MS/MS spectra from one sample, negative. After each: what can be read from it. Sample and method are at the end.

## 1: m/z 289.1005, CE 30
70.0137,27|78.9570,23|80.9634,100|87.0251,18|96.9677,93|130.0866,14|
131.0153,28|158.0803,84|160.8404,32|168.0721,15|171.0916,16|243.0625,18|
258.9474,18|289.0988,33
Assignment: No formula scored well. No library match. RT = 8.6 min

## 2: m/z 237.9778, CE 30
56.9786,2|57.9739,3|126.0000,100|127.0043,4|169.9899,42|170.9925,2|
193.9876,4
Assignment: Ion formula probably C7H5NNaO5S-. Another ion of the same compound would help confirm this. RT = 8.9 min

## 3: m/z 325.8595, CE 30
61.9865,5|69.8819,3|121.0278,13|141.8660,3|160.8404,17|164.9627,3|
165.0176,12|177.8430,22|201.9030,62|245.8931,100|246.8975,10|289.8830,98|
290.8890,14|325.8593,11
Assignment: Reads as inorganic or metal-containing ion. RT = 8.8 min

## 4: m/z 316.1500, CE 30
74.0228,23|88.0386,44|96.9677,91|128.0334,24|130.0854,23|187.1072,33 "C8H15N2O3-"|
218.1019,41 "C9H16NO5-"|223.1072,38 "C11H15N2O3-"|254.1499,33 "C12H20N3O3-"|271.0137,30|281.1129,35 "C13H17N2O5-"|286.1400,29 "C12H20N3O5-"|
298.1396,81 "C13H20N3O5-"|316.1500,100 "C13H22N3O6- precursor"
Assignment: C13H22N3O6-; most likely C13H23N3O6 as [M-H]-. No structure assigned. A better scan would help confirm this. RT = 8.3 min.
Candidates for C13H23N3O6 [M-H]-, with the chance of each: Asp-Leu-Ala, CC(C)CC(NC(=O)C(N)CC(=O)O)C(=O)NC(C)C(=O)O, p=0.30; Asp-Ile-Ala, CCC(C)C(NC(=O)C(N)CC(=O)O)C(=O)NC(C)C(=O)O, p=0.11; something else, p=0.59

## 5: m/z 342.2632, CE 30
60.9912,4|74.0229,66|104.0333,19|237.2212,11 "C16H29O-"|254.2201,9|266.2474,8 "C17H32NO-"|
268.2639,9 "C17H34NO-"|280.2635,36 "C18H34NO-"|281.2664,3|294.2426,32 "C18H32NO2-"|295.2452,3|312.2532,63 "C18H34NO3-"|
313.2563,10|342.2637,100 "C19H36NO4- precursor"
Assignment: The ion is C19H36NO4-. RT = 12.8 min

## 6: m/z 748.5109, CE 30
78.9572,53|168.0414,61 "C4H11NO4P-"|169.0448,6|225.1845,11 "C14H25O2-"|227.2002,48 "C14H27O2-"|228.2038,4|
253.2160,74 "C16H29O2-"|254.2189,6|255.2316,5 "C16H31O2-"|303.2315,4|329.2478,3|687.5432,7|
688.5529,100|689.5654,13
Assignment: The ion is C39H75NO10P-. The spectrum may be mixed. RT = 11.4 min

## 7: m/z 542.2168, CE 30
74.0229,5|128.0333,20|143.0444,34 "C5H7N2O3-"|160.0055,12 "C5H6NO3S-"|177.0322,4|179.0444,9 "C8H7N2O3-"|
210.0870,10 "C9H12N3O3-"|212.0497,3|254.0770,16 "C10H12N3O5-"|256.2350,3|272.0876,24 "C10H14N3O6-"|288.0642,7|
306.0753,100 "C10H16N3O6S-"|307.0783,8
Assignment: Ion formula probably C24H36N3O9S-. RT = 9.6 min

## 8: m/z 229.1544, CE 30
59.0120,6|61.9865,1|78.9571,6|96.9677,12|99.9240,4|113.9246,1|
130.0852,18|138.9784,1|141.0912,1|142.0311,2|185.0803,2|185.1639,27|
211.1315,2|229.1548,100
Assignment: The ion is C11H21N2O3-. A better scan would help confirm this. RT = 8.3 min

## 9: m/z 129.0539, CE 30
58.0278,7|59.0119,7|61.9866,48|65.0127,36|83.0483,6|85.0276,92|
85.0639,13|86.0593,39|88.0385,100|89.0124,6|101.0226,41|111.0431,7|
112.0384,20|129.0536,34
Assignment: Losses from the precursor: C2H4 to 101.0226. No formula scored well. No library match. The spectrum may be mixed. RT = 8.7 min

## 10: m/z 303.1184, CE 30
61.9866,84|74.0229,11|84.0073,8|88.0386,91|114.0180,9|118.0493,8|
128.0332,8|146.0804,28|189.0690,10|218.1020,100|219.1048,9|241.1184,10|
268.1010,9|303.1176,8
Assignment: Ion formula probably C12H19N2O7-. RT = 8.3 min

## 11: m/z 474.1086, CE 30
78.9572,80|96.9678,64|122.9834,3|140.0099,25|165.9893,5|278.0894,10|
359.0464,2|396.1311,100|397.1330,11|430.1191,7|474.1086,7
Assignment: Ion formula probably C19H25ClN3O7S-. Another ion of the same compound would help confirm this. Much of the strong signal is not assigned to this ion. RT = 9.0 min

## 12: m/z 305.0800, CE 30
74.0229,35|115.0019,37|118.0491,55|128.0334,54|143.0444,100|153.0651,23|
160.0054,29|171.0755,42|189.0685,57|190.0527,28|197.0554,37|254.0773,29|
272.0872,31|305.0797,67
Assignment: No formula scored well. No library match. RT = 8.4 min

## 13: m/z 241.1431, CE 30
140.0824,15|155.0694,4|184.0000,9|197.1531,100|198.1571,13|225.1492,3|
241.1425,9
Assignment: Losses from the precursor: CO2 to 197.1531. Formula candidates: C13H21O4- (40% of fragment height). Top candidate: [M-H]- of C13H22O4. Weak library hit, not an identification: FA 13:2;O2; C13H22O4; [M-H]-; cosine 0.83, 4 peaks. RT = 11.2 min

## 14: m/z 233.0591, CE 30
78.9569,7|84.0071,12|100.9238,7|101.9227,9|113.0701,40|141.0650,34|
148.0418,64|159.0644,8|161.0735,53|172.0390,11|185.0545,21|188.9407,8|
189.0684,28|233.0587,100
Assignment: Losses from the precursor: CO2 to 189.0684, CH4S to 185.0545. No formula scored well. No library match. RT = 8.4 min

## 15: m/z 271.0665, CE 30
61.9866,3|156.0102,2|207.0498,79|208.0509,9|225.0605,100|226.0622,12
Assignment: Losses from the precursor: CH2O2 to 225.0605, CH2O2 + H2O to 207.0498. No formula scored well. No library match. RT = 9.2 min

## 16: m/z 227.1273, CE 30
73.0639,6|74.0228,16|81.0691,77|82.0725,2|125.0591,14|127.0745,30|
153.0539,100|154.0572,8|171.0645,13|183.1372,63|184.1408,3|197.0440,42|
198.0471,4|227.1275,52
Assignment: Losses from the precursor: CO2 to 183.1372, C4H8 to 171.0645, C6H10O4 to 81.0691. No formula scored well. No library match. RT = 11.3 min

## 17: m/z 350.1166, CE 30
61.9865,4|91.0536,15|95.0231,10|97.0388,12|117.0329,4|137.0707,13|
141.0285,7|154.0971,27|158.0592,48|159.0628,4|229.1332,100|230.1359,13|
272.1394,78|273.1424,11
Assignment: No formula scored well. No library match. RT = 9.3 min

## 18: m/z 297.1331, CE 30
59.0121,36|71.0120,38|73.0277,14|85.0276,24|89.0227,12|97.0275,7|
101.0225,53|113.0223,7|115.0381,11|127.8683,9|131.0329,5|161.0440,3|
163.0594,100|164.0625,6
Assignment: Ion formula probably C15H21O6-. Another ion of the same compound would help confirm this. RT = 9.4 min

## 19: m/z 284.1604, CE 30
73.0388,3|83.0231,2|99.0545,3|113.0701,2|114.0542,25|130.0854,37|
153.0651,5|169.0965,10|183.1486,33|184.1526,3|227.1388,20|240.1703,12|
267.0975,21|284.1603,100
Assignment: Ion formula probably C13H22N3O4-. Another ion of the same compound would help confirm this. RT = 8.3 min

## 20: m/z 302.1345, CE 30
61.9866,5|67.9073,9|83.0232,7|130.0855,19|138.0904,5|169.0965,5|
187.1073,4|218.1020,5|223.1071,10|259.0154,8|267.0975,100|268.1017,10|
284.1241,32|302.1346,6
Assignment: Losses from the precursor: H2O to 284.1241, H2O + NH3 to 267.0975. Formula candidates: C12H20N3O6- (39% of fragment height). Top candidate: [M-H]- of C12H21N3O6. Assuming C12H20N3O6-: main product ions: 284.1241 C12H18N3O5-, 267.0975 C12H15N2O5-, 223.1071 C11H15N2O3-, 218.1020 C9H16NO5-, 187.1073 C8H15N2O3-, 169.0965 C8H13N2O2-. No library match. RT = 8.3 min

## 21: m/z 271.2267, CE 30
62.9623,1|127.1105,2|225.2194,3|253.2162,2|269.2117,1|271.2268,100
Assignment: The ion is C16H31O3-. A better scan would help confirm this. RT = 12.3 min

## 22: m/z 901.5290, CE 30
78.9571,3|116.9267,5|140.0099,2|196.0364,11 "C5H11NO5P-"|214.0472,2|253.2160,100 "C16H29O2-"|
254.2194,9|408.2500,2|450.2605,62 "C21H41NO7P-"|451.2636,9
Assignment: Ion formula probably C42H83N2O14P2-. Class: Glycerophospholipids. RT = 11.8 min

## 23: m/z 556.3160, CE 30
61.9866,8|78.9571,9|152.9940,8|224.0678,23|271.2267,60 "C16H31O3-"|272.2303,6|
281.2473,100 "C18H33O2-"|282.2507,13|301.2159,12 "C20H29O2-"|331.2627,34|496.3022,45|497.3056,8|
506.3230,52|507.3267,11
Assignment: Tentatively the lipid LPC 18:1 (C26H52NO7P, [M+Cl]-). A better scan would help confirm this. RT = 11.2 min

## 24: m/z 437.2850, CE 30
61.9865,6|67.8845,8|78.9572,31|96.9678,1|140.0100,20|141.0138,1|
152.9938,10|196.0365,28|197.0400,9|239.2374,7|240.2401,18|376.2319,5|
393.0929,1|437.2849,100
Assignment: The ion is C21H43NO6P-. What was isolated is the M+1 isotope of that ion. RT = 9.5 min

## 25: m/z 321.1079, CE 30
58.0281,5|71.0120,30|78.9570,6|88.0384,37|115.0019,68|128.0158,18|
132.0284,25 "C4H6NO4-"|146.0593,100 "C9H8NO-"|164.0700,12 "C9H10NO2-"|188.0698,12 "C11H10NO2-"|205.0965,49 "C11H13N2O2-"|206.0808,47 "C11H12NO3-"|
277.1183,23 "C14H17N2O4-"|321.1075,73 "C15H17N2O6- precursor"
Assignment: C15H17N2O6-; most likely C15H18N2O6 as [M-H]-. No structure assigned. RT = 8.8 min.
Candidates for C15H18N2O6 [M-H]-, with the chance of each: CC(=O)NC(Cc1ccccc1)C(=O)NC(CC(=O)O)C(=O)O, p=0.10; something else, p=0.90

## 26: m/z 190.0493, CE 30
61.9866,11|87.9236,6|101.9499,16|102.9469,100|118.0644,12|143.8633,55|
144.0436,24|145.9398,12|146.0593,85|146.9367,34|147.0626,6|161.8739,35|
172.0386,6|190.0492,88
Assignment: The ion is C10H8NO3-. A better scan would help confirm this. Much of the strong signal is not assigned to this ion. RT = 8.7 min

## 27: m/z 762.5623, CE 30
61.9866,5|78.9572,6|168.0415,6 "C4H11NO4P-"|227.2003,19 "C14H27O2-"|239.2001,4|241.2160,17 "C15H29O2-"|
253.2161,100 "C16H29O2-"|254.2196,9|255.2318,33 "C16H31O2-"|267.2318,18 "C17H31O2-"|281.2483,3|466.3322,4|
702.5338,38|703.5347,9
Assignment: Tentatively the lipid PC O-32:1 (C40H80NO7P, [M+HCOO]-). RT = 11.2 min

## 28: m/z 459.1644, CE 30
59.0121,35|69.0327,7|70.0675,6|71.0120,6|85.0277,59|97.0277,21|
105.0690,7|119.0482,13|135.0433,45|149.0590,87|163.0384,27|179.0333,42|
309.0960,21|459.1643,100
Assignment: Formula candidates: C23H25F2N4O2S- (89% of fragment height). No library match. RT = 10.2 min

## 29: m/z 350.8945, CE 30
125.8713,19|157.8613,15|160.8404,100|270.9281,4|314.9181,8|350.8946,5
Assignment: Reads as inorganic or metal-containing ion. RT = 8.5 min

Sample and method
Species: Homo sapiens
Study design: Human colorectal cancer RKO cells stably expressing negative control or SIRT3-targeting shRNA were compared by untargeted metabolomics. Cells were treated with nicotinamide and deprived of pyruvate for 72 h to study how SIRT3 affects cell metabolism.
Strain: RKO
Material: colorectal cancer cells
Method: negative mode, HSS T3 reversed phase
Time: 72 h pyruvate deprivation
Treatment: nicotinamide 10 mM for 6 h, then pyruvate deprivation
Genotype: wild type (negative control shRNA)
Project: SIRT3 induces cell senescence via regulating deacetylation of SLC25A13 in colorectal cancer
